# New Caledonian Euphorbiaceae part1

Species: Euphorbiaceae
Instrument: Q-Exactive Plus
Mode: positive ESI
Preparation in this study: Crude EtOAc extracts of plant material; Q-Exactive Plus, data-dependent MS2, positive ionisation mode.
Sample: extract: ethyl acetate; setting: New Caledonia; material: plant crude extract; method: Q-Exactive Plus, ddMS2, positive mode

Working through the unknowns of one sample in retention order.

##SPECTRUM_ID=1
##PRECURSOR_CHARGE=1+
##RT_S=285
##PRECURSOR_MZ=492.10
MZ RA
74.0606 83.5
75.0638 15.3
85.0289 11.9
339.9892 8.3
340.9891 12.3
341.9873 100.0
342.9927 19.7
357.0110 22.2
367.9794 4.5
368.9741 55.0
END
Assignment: Fragments with one fitting formula: 85.0289 C4H5O2+, 74.0606 C3H8NO+. Formula: undetermined. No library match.

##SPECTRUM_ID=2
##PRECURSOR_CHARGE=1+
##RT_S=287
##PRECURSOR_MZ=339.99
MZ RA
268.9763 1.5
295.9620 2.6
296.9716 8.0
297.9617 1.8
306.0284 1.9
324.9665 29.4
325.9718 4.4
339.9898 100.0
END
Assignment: Likely inorganic or metal-containing ion.

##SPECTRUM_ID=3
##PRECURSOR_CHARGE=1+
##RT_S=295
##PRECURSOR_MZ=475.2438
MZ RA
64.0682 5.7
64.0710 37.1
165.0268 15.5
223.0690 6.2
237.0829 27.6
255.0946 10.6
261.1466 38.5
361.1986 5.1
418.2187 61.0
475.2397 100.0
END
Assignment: Formula: undetermined. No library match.
